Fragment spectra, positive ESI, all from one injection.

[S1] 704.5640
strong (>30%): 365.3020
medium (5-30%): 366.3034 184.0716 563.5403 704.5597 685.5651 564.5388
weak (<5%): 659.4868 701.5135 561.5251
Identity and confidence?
Mass differences fit C2H8NO4P to 563.5403. Ion formula probably C39H79NO7P+. Elutes at 12.3 min.

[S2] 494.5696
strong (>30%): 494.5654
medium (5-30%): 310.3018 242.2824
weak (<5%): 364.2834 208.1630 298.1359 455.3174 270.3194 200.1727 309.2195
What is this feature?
Ion formula probably C34H72N+. This scan alone may not settle the call. Elutes at 12.4 min.

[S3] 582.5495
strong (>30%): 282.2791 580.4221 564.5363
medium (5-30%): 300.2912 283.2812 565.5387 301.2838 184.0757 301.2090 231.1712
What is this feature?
Mass differences fit H2O to 564.5363. C36H72NO4+; most likely C36H71NO4 as [M+H]+. No structure assigned. Elutes at 12.4 min.

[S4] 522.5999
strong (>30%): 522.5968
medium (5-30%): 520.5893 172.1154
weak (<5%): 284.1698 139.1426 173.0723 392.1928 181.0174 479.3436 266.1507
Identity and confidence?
Ion formula probably C36H76N+. This scan alone may not settle the call. Elutes at 12.4 min.

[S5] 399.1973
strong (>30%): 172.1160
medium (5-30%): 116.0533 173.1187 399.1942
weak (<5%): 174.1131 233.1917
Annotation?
Candidate ion formulas, none certain: C19H31N2O5S+ (score 0.13, explains 89%). Elutes at 12.6 min.

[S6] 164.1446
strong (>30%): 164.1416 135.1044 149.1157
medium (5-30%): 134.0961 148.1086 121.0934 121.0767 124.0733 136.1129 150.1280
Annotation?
Mass differences fit C2H4 to 136.1129. Composition C11H18N+; not identified further. This scan alone may not settle the call. Elutes at 12.6 min.

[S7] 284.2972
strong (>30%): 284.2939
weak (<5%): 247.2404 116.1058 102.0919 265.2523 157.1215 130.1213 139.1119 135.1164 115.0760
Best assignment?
Composition C18H38NO+; not identified further. This scan alone may not settle the call. Elutes at 12.6 min.

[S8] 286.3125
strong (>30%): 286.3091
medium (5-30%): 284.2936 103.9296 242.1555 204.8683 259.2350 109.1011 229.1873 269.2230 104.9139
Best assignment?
Ion formula probably C18H40NO+. This scan alone may not settle the call. Elutes at 12.7 min.

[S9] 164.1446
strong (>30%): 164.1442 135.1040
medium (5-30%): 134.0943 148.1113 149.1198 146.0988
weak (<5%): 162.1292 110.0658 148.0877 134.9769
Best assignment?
C11H18N+; most likely C11H17N as [M+H]+. No structure assigned. This scan alone may not settle the call. Elutes at 13.1 min.

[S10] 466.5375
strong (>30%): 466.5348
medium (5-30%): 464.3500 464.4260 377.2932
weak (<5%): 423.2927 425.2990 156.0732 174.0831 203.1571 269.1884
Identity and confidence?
Ion formula probably C32H68N+. This scan alone may not settle the call. Elutes at 13.1 min.

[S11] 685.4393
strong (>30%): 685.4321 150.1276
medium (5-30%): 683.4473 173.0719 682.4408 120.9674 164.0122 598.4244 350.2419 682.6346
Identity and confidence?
Composition C42H63NaO4P+; not identified further. This ion alone may not settle the call. Elutes at 13.2 min.

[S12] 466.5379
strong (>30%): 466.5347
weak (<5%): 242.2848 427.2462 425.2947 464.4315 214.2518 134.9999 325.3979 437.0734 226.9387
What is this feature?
Ion formula probably C32H68N+. Elutes at 13.2 min.

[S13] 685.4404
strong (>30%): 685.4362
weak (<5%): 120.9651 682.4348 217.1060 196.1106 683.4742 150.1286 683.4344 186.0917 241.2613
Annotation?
Ion formula probably C42H63NaO4P+. This ion alone may not settle the call. Elutes at 13.3 min.

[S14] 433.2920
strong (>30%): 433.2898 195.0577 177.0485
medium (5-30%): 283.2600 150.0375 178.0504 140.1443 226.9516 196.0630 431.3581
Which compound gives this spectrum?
C25H41N2O2S+; most likely C25H40N2O2S as [M+H]+. No structure assigned. This scan alone may not settle the call. Elutes at 13.3 min.
Possible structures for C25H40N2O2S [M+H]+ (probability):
CCCCCCCCCCCCCCCC(=O)OCCNc1nc2ccccc2s1 (in silico), p=11%
not listed, p=89%

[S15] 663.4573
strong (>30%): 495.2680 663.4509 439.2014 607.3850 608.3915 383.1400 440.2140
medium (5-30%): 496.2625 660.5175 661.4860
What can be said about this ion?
C42H64O4P+; most likely C42H63O4P as [M+H]+. No structure assigned. Elutes at 13.3 min.

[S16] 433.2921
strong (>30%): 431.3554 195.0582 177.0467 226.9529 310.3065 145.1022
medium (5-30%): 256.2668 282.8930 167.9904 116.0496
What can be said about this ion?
Composition C25H41N2O2S+; not identified further. This scan alone may not settle the call. Elutes at 13.3 min.

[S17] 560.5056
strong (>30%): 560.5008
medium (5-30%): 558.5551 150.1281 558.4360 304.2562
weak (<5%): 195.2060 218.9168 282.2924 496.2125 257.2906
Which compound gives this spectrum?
Composition C34H67NNaO3+; not identified further. This ion alone may not settle the call. Elutes at 13.4 min.

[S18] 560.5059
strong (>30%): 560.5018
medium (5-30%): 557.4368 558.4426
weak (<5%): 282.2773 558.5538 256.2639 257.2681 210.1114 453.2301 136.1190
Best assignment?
Composition C34H67NNaO3+; not identified further. This ion alone may not settle the call. Elutes at 13.4 min.

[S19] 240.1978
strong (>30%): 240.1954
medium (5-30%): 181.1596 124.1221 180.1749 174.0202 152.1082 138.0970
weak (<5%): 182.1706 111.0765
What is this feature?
Mass differences fit C2H4O2 to 180.1749. Ion formula probably C14H26NO2+. This scan alone may not settle the call. Elutes at 13.5 min.

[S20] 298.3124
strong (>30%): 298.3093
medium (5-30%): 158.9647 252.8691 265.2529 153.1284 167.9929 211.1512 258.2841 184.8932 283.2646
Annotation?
Ion formula probably C19H40NO+. Elutes at 13.5 min.

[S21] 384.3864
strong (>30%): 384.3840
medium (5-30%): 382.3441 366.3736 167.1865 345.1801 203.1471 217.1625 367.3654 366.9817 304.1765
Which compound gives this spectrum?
Mass differences fit H2O to 366.3736. Ion formula probably C24H50NO2+. This scan alone may not settle the call. Elutes at 13.5 min.

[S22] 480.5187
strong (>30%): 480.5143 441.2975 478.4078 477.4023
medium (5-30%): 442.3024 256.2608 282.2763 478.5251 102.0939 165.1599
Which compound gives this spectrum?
Ion formula probably C32H66NO+. This scan alone may not settle the call. Elutes at 13.5 min.

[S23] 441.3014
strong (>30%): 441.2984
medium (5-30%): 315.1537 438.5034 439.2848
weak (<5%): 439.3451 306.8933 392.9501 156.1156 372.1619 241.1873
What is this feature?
Ion formula probably C26H42NaO4+. This ion alone may not settle the call. Elutes at 13.6 min.

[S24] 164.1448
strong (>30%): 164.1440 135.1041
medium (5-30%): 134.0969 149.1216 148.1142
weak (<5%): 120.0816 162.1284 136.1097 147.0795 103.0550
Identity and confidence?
C11H18N+; most likely C11H17N as [M+H]+. No structure assigned. This scan alone may not settle the call. Elutes at 13.6 min.

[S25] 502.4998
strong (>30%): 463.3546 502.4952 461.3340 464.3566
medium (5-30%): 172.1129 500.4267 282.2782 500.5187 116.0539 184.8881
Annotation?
Ion formula probably C32H65NNaO+. This ion alone may not settle the call. Much of the strong signal is not assigned to this ion. Elutes at 13.6 min.

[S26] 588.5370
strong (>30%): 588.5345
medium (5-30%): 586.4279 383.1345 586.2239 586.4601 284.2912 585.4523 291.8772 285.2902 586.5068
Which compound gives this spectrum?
Ion formula probably C36H71NNaO3+. This ion alone may not settle the call. Elutes at 13.8 min.

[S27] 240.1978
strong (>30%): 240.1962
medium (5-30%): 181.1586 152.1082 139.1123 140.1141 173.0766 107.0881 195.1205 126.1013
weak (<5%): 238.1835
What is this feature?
Ion formula probably C14H26NO2+. This scan alone may not settle the call. Elutes at 14.0 min.

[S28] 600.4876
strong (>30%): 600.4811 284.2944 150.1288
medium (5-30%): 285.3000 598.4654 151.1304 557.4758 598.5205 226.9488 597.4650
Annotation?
Mass differences fit HNCO to 557.4758. By mass alone: 150.1288 C10H16N+. Candidate ion formulas, none certain: C34H66NO7+ (score 0.22, explains 50%). Elutes at 14.1 min.

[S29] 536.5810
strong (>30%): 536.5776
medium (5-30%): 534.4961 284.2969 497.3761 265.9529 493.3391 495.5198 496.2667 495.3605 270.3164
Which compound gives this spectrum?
Ion formula probably C36H74NO+. This scan alone may not settle the call. Elutes at 14.2 min.

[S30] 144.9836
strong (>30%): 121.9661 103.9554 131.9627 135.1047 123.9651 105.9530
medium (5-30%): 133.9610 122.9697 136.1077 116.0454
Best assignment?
Reads as inorganic or metal-containing ion. Elutes at 14.2 min.

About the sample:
Source: Veillonella oral taxon 158
Instrument: maXis
Run details: material: biofilm extract
Study: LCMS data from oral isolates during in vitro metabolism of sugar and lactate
Tags: oral bacteria
